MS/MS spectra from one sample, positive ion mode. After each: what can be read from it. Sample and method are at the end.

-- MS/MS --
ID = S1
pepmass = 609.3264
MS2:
124.0766/4%
164.0703/3%
180.1024/100% C10H14NO2+
181.1059/11%
182.0826/6% C9H12NO3+
287.1366/4% C11H19N4O5+
303.1694/22%
304.1743/4%
361.1771/3%
484.2407/7%
ID: Likely formula C33H44N4O7 ([M+H]+, ion C33H45N4O7+). Retention time: 139 s.
Structure candidates for C33H44N4O7 [M+H]+, most likely first: CCC1=C(C)C(Cc2[nH]c(Cc3[nH]c(CC4NC(=O)C(C)=C4CCO)c(C)c3CCC(=O)O)c(CCC(=O)O)c2C)NC1=O 30%; CC=C1C(=O)NC(Cc2[nH]c(Cc3[nH]c(=CC4NC(=O)C(C)C4CC)c(=CO)c3CCC(=O)O)c(CCC(=O)O)c2C)C1C 4%; CCC1C(=O)NC(Cc2[nH]c(Cc3[nH]c(C=C4NC(=O)C(C)C4CC)c(C)c3CCC(=O)O)c(CCC(=O)O)c2C)C1=CO 4%; not listed 62%

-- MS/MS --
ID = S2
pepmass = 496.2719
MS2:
126.0219/67% C2H8NO3S+
159.1167/42% C12H15+
199.1490/46% C15H19+
208.0638/64% C7H14NO4S+
209.1331/51% C16H17+
213.1617/39%
227.1425/40% C16H19O+
319.2424/46% C24H31+
337.2527/100% C24H33O+
462.2637/99%
ID: Likely CC(CCC(=O)NCCS(=O)(=O)O)C1CCC2C3C(O)CC4CC(O)CCC4(C)C3CC(=O)C12C or a close isomer (C26H43NO7S, [M+H-H2O]+). Retention time: 124 s.

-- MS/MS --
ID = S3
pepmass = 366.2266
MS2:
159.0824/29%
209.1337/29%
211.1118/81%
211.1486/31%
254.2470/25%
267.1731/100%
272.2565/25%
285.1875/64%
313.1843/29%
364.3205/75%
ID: Tentative composition C20H32NO5+. Much of the strong signal is not assigned to this ion. Retention time: 135 s.

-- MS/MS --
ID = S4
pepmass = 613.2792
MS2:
126.0220/11% C2H8NO3S+
227.1451/9% C16H19O+
319.2401/9%
337.2527/44%
338.2532/9%
462.2659/100%
463.2682/30%
464.2659/9%
480.2738/17%
481.2762/9%
ID: [M+NH4]+ of C26H45NO10S2; a weak lead is 3-Sulfocholyltaurine, CC(CCC(=O)NCCS(=O)(=O)O)C1CCC2C3C(O)CC4CC(OS(=O)(=O)O)CCC4(C)C3CC(O)C12C or something close to it. Likely class: Steroids and steroid derivatives. Retention time: 131 s.
Structure candidates for C26H45NO10S2 [M+NH4]+, most likely first: 3-Sulfocholyltaurine, CC(CCC(=O)NCCS(=O)(=O)O)C1CCC2C3C(O)CC4CC(OS(=O)(=O)O)CCC4(C)C3CC(O)C12C 28%; CC(CCC(=O)NCCS(=O)(=O)O)C1CCC2C3C(OS(=O)(=O)O)CC4CC(O)CCC4(C)C3CC(O)C12C 14%; CC(CCC(=O)NCCS(=O)(=O)O)C1CCC2C3C(O)CC4CC(O)CCC4(C)C3CC(OS(=O)(=O)O)C12C (in silico) 3%; not listed 55%

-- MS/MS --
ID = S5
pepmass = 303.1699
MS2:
81.0536/12%
119.0865/12% C9H11+
120.0824/19% C8H10N+
121.0886/18%
124.0758/26% C7H10NO+
138.0909/27% C8H12NO+
180.1022/100% C10H14NO2+
181.1058/12%
183.1191/12%
239.1792/13%
ID: Tentative composition C17H23N2O3+. Retention time: 122 s.

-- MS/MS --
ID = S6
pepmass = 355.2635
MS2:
105.0715/39%
119.0837/28%
133.1021/35% C10H13+
145.1007/34% C11H13+
159.1180/38% C12H15+
185.1329/28% C14H17+
200.2014/100%
202.2179/32%
213.1655/25% C16H21+
355.2635/38% C24H35O2+ (precursor)
ID: Composition C24H35O2+; not identified further. Likely class: Steroids and steroid derivatives. Possibly formed in the source. Retention time: 147 s.

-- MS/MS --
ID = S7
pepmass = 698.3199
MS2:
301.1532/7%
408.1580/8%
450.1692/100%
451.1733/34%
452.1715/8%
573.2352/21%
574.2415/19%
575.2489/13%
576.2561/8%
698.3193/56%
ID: Likely formula C35H47N5O8S ([M+H]+, ion C35H48N5O8S+). Retention time: 129 s.
Structure candidates for C35H47N5O8S [M+H]+, most likely first: C=CC1=C(C)C(Cc2[nH]c(Cc3[nH]c(CC4NC(=O)C(CC)=C4C)c(C)c3CCC(=O)O)c(CCC(=O)NCCS(=O)(=O)O)c2C)NC1=O (in silico) 15%; not listed 85%

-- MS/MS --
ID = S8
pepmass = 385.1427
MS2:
120.0820/3%
124.0766/12% C7H10NO+
126.0924/4% C7H12NO+
134.1007/3%
138.0919/7% C8H12NO+
162.0890/4%
180.1027/100% C10H14NO2+
181.1051/12%
201.1261/4%
303.1682/4%
ID: Tentative composition C17H25N2O6S+. A better scan would help confirm this. Retention time: 123 s.

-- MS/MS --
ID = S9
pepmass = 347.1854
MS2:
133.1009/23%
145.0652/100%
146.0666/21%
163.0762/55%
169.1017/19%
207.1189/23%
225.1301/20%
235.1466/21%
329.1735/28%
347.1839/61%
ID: Low-mass fragments fit 169.1017 C13H13+. No confident formula. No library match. Retention time: 121 s.

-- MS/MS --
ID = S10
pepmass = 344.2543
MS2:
86.0963/47% C5H12N+
91.0557/31% C7H7+
145.0660/87% C10H9O+
147.0804/48% C10H11O+
163.0760/100% C10H11O2+
177.0955/38%
185.1667/58% C10H21N2O+
189.0742/30%
225.1292/35%
283.1759/31%
ID: Tentative composition C17H34N3O4+. A better scan would help confirm this. Retention time: 120 s.

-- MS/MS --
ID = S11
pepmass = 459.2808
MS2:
86.0959/17% C5H12N+
102.0555/21% C4H8NO2+
136.0785/30%
183.1131/61% C9H15N2O2+
197.1292/24% C10H17N2O2+
201.1241/100% C9H17N2O3+
211.1045/19% C5H15N4O5+
215.1382/41% C10H19N2O3+
229.1169/22%
231.1711/19% C11H23N2O3+
ID: Tentative composition C21H39N4O7+. A better scan would help confirm this. Retention time: 117 s.

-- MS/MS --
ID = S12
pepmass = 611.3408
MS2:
126.0229/6%
180.1024/100% C10H14NO2+
181.1056/13%
301.1554/7% C17H21N2O3+
303.1699/14% C17H23N2O3+
304.1721/9% C21H22NO+
319.1639/7%
337.2529/8% C24H33O+
343.1648/7%
462.2674/26% C29H36NO4+
ID: Tentative composition C33H47N4O7+. Retention time: 143 s.
Structure candidates for C33H46N4O7 [M+H]+, most likely first: CCC1C(C=C2NC(Cc3[nH]c(CC4NC(=O)C(C(C)O)=C4C)c(C)c3CCC(=O)O)=C(CCC(=O)O)C2C)NC(=O)C1C 6%; CC=C1C(O)NC(Cc2[nH]c(C=c3[nH]c(=C(O)C4NC(=O)C(C)C4CC)c(C)c3CCC(=O)O)c(CCC(=O)O)c2C)C1C 5%; CCC1=C(C)C(Cc2[nH]c(Cc3[nH]c(CC4NC(O)C(C)C4CC)c(C)c3CCC(=O)O)c(CCC(=O)O)c2CO)=NC1=O 3%; not listed 86%

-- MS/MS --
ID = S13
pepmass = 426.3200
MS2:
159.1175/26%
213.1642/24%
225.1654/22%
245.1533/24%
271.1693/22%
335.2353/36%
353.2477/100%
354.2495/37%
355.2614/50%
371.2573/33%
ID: Composition C24H44NO5+; not identified further. Much of the strong signal is not assigned to this ion. Retention time: 149 s.

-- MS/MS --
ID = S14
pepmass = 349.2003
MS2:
124.0758/48%
147.0804/100% C10H11O+
147.1185/51%
159.1169/42% C12H15+
209.1319/47%
211.1121/45%
225.1368/48%
267.1754/62% C19H23O+ (loss of CH6O4)
303.1955/53% C19H27O3+ (loss of CH2O2)
331.1908/71% C20H27O4+ (loss of H2O)
ID: Likely formula C20H28O5 ([M+H]+, ion C20H29O5+). Retention time: 130 s.
Structure candidates for C20H28O5 [M+H]+, most likely first: C=C1C(=O)C23CCC4C(C)(C(=O)O)CCCC4(C)C2(O)C(O)CC1C3 7%; CC1(C(=O)CO)CCC2(C)C(CCC3(C)C2C=C(O)C(=O)C32CO2)C1 4%; not listed 89%

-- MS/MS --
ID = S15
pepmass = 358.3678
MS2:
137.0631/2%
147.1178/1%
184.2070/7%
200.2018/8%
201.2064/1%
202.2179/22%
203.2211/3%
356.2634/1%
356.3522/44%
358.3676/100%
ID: Likely formula C22H48NO2 ([M]+, ion C22H48NO2+). Retention time: 143 s.

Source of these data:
Species: Mus musculus
Instrument: impact
Material: feces
Genotype: ApoE knockout
Project: ApoE-Knockout Mice Hypoxia Antibiotics
